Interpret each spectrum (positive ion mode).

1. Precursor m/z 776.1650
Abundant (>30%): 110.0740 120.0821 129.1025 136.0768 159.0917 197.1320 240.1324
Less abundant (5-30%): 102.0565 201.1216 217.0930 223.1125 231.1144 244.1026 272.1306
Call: Small ions: 102.0565 C4H8NO2+. tR 3.7 min.

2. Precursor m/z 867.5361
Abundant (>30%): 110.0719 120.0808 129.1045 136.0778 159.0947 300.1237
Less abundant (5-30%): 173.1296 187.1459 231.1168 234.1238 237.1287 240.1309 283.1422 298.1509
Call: Not annotated. tR 4.3 min.

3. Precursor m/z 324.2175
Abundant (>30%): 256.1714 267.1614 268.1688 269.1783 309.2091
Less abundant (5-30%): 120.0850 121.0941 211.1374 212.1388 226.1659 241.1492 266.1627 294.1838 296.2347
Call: Tentative formulas, best first: C18H30NO4+ 0.57. Under C18H30NO4+: fragments: 267.1614 C15H23O4+, 256.1714 C17H22NO+. tR 7.9 min.

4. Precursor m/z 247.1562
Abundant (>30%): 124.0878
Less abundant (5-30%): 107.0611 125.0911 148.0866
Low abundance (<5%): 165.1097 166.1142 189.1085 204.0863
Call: Tentative formulas, best first: C13H19N4O+ 0.20. tR 9.6 min.

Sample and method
Acquired on: micrOTOF-Q II
Study design: Hearts of C3H/HeJ mice infected with Trypanosoma cruzi were extracted into aqueous and organic fractions and profiled by LC-MS to study determinants of Chagas disease progression. Samples cover different infection durations and extract types, plus QC, blanks and check mixes.
Preparation in this study: Heart tissue extracted into aqueous and organic phases; analysed by LC-MS on a micrOTOF-Q II.
Run type: pooled QC
Dataset: Determinants of Chagas disease progression
Keywords: Chagas disease, Trypanosoma cruzi, heart, cardiac, GNPS, mouse
